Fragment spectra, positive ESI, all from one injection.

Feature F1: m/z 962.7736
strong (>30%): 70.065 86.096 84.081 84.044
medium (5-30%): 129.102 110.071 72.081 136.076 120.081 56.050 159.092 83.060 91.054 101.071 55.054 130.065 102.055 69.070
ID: Low-mass fragments fit 86.096 C5H12N+, 84.081 C5H10N+, 70.065 C4H8N+. Retention time: 5.1 min.

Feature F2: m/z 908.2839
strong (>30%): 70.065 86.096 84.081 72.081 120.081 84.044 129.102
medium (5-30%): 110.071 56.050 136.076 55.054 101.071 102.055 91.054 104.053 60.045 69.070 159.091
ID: Low-mass fragments fit 86.096 C5H12N+, 84.081 C5H10N+, 70.065 C4H8N+. Retention time: 5.1 min.

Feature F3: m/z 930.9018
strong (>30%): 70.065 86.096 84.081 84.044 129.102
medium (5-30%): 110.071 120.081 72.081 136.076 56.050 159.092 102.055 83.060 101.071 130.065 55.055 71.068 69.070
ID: Low-mass fragments fit 86.096 C5H12N+, 84.081 C5H10N+, 70.065 C4H8N+. Retention time: 5.1 min.

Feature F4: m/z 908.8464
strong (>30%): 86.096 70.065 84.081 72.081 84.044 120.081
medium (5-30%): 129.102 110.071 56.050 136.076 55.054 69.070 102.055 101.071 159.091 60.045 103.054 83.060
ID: Low-mass fragments fit 86.096 C5H12N+, 84.081 C5H10N+, 70.065 C4H8N+. Retention time: 5.2 min.

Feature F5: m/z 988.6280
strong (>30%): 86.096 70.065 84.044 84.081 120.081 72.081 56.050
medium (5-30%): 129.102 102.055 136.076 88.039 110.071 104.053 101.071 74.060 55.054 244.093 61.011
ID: Low-mass fragments fit 86.096 C5H12N+, 84.044 C4H6NO+, 70.065 C4H8N+. Retention time: 5.2 min.

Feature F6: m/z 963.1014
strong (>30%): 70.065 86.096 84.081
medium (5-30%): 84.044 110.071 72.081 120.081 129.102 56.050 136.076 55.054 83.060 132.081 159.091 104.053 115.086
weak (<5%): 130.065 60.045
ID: Low-mass fragments fit 86.096 C5H12N+, 84.081 C5H10N+, 70.065 C4H8N+. Retention time: 5.2 min.

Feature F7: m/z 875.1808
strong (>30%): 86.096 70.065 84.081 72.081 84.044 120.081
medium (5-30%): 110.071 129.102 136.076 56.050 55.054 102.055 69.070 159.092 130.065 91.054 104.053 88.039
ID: Low-mass fragments fit 86.096 C5H12N+, 84.081 C5H10N+, 70.065 C4H8N+. Retention time: 5.2 min.

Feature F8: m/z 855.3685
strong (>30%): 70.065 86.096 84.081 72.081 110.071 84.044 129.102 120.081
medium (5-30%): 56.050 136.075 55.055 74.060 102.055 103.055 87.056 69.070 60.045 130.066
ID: Low-mass fragments fit 86.096 C5H12N+, 84.081 C5H10N+, 70.065 C4H8N+. Retention time: 5.2 min.

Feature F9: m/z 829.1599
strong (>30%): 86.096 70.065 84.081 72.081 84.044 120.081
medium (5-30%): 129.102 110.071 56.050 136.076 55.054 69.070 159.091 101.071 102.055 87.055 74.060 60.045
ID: Low-mass fragments fit 86.096 C5H12N+, 84.081 C5H10N+, 70.065 C4H8N+. Retention time: 5.2 min.

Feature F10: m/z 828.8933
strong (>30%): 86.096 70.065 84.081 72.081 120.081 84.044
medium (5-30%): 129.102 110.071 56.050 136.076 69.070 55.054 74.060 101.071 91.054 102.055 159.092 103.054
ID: Low-mass fragments fit 86.096 C5H12N+, 84.081 C5H10N+, 70.065 C4H8N+. Retention time: 5.2 min.

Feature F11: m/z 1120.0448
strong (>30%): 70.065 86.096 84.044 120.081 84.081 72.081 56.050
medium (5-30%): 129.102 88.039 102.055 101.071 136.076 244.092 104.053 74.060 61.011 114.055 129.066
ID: Low-mass fragments fit 86.096 C5H12N+, 84.044 C4H6NO+, 70.065 C4H8N+. Retention time: 5.2 min.

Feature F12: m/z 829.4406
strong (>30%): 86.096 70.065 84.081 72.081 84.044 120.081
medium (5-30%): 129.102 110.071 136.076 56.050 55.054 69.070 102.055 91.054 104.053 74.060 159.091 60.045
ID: Low-mass fragments fit 86.096 C5H12N+, 84.081 C5H10N+, 70.065 C4H8N+. Retention time: 5.2 min.

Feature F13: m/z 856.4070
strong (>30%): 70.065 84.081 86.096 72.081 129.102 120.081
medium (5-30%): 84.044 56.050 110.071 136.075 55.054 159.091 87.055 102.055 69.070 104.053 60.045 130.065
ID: Low-mass fragments fit 86.096 C5H12N+, 84.081 C5H10N+, 70.065 C4H8N+. Retention time: 5.2 min.

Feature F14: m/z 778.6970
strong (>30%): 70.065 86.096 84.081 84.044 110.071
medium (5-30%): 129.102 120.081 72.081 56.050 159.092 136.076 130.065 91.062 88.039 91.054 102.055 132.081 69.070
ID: Low-mass fragments fit 86.096 C5H12N+, 84.081 C5H10N+, 70.065 C4H8N+. Retention time: 5.2 min.

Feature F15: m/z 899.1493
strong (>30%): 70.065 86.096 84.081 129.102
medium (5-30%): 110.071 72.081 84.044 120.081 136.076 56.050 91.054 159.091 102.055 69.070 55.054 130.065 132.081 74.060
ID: Low-mass fragments fit 86.096 C5H12N+, 84.081 C5H10N+, 70.065 C4H8N+. Retention time: 5.2 min.

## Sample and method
Source: Mus musculus
Instrument: Q Exactive
Study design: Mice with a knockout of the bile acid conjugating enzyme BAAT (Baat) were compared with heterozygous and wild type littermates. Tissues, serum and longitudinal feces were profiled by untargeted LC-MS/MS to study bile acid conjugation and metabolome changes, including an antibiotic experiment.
Material: feces
Extract: 70% methanol
Genotype: Baat knockout
Project: BAAT knockout mouse metabolome
